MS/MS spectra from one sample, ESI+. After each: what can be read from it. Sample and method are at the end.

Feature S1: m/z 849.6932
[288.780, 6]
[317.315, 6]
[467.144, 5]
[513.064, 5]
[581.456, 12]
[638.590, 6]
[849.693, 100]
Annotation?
Ion formula C53H94NaO6+; adduct and structure open. This ion alone may not settle the call. The spectrum may be mixed. RT 1237 s. CE 30.

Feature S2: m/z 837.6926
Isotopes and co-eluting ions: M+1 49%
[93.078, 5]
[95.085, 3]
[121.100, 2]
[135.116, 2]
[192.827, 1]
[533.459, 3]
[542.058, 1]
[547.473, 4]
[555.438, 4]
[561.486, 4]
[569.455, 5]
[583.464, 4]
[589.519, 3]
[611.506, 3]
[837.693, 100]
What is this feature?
Ion formula C52H94NaO6+; adduct and structure open. Class: Glycerolipids. RT 1237 s. CE 30.
Peak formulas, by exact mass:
- m/z 95.085 C7H11+
- m/z 121.100 C9H13+
- m/z 135.116 C10H15+
- m/z 547.473 C35H63O4+
- m/z 561.486 C36H65O4+
- m/z 569.455 C37H61O4+
- m/z 589.519 C38H69O4+
- m/z 837.693 C52H94NaO6+ precursor

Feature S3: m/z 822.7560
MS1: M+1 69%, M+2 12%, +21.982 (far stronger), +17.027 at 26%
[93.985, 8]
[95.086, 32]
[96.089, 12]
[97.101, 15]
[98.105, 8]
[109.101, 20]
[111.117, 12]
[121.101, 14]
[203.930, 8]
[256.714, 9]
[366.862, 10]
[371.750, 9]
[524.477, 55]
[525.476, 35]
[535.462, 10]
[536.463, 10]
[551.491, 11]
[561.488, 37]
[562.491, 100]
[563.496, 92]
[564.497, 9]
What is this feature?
Tentative composition C51H100NO6+. RT 1237 s. CE 30.

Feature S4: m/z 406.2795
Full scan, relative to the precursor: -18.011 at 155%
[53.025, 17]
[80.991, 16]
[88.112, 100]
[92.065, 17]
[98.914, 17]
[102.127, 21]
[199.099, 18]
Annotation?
Tentative composition C20H40NO7+. This ion alone may not settle the call. RT 1237 s. CE 30.
Peak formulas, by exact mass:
- m/z 88.112 C5H14N+
- m/z 102.127 C6H16N+
- m/z 199.099 C13H13NO+•

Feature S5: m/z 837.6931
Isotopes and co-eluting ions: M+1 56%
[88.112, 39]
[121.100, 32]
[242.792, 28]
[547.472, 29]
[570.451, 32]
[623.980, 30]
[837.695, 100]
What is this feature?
Ion formula C52H94NaO6+; adduct and structure open. A better scan would help confirm this. RT 1239 s. CE 30.

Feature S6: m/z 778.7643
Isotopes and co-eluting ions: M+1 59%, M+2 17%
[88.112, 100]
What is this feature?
Tentative composition C50H100NO4+. A better scan would help confirm this. RT 1238 s. CE 30.

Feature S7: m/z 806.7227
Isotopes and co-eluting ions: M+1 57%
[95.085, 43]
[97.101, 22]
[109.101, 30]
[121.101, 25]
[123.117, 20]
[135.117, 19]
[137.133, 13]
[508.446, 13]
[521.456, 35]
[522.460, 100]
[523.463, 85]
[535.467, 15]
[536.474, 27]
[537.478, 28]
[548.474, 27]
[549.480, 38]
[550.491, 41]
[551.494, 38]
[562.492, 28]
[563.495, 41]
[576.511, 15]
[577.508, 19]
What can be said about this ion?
Ion formula C50H96NO6+; adduct and structure open. RT 1237 s. CE 30.

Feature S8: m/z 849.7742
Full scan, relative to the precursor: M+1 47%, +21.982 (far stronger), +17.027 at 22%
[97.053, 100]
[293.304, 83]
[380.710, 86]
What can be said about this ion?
Tentative composition C53H102NO6+. The selected precursor is its M+1 isotope peak. RT 1239 s. CE 30.

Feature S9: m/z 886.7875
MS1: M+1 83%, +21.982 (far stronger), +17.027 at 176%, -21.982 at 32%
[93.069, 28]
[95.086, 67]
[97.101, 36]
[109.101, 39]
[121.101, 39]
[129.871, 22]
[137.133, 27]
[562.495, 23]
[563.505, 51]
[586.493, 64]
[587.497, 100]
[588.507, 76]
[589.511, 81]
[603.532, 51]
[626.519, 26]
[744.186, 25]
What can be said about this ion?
Tentative composition C56H104NO6+. A better scan would help confirm this. RT 1237 s. CE 30.

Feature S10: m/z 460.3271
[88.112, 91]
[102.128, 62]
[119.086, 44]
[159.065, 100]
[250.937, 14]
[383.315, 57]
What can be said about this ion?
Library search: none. Candidate ion formulas, none certain: C24H46NO7+ (92% of fragment height). Assuming C24H46NO7+: fragment formulas: 383.315 C23H43O4+, 159.065 C7H11O4+, 119.086 C9H11+, 102.128 C6H16N+, 88.112 C5H14N+. The spectrum may be mixed. RT 1236 s. CE 30.

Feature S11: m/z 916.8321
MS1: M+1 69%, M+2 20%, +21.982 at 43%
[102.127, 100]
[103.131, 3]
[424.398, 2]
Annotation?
Tentative composition C58H110NO6+. RT 1238 s. CE 30.

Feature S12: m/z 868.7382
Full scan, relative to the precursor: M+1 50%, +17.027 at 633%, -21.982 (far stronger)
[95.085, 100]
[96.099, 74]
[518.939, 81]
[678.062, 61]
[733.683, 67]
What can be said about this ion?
Tentative composition C55H98NO6+. RT 1237 s. CE 30.

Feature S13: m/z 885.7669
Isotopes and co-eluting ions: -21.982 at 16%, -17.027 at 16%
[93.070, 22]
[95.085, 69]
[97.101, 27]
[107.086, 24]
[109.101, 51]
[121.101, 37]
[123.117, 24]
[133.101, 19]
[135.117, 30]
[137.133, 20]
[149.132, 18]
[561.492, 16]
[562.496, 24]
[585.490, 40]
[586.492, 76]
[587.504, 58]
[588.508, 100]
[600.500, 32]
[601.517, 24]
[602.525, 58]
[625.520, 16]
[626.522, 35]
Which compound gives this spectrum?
Tentative composition C55H101N2O6+. This ion alone may not settle the call. RT 1237 s. CE 30.
Peak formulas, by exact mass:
- m/z 93.070 C7H9+
- m/z 95.085 C7H11+
- m/z 97.101 C7H13+
- m/z 107.086 C8H11+
- m/z 109.101 C8H13+
- m/z 121.101 C9H13+
- m/z 123.117 C9H15+
- m/z 133.101 C10H13+
- m/z 135.117 C10H15+
- m/z 149.132 C11H17+
- m/z 562.496 C36H66O4+•
- m/z 587.504 C38H67O4+
- m/z 601.517 C39H69O4+
- m/z 602.525 C39H70O4+•

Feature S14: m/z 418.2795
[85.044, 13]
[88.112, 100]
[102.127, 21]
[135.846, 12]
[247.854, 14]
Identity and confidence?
Tentative composition C21H40NO7+. This ion alone may not settle the call. The spectrum may be mixed. RT 1237 s. CE 30.
Peak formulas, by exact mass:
- m/z 88.112 C5H14N+
- m/z 102.127 C6H16N+

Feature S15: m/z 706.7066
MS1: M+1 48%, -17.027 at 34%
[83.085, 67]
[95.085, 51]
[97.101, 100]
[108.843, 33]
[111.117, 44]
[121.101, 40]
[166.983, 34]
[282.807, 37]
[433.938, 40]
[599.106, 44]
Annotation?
Tentative composition C46H92NO3+. RT 1236 s. CE 30.
Peak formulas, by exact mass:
- m/z 83.085 C6H11+
- m/z 95.085 C7H11+
- m/z 97.101 C7H13+
- m/z 111.117 C8H15+
- m/z 121.101 C9H13+

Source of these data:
Organism: Caenorhabditis elegans
MS platform: Thermo Orbitrap ID-X Tribrid
Medium: NGM plates with OP50, 51 mM NaCl
Material: whole worms (day 1 adults)
Time: day 1 adult
Method: positive mode lipidomics, C18
Genotype: osm-8(dr170) mutant
This injection: sample source: C.Elegans tissue
Project: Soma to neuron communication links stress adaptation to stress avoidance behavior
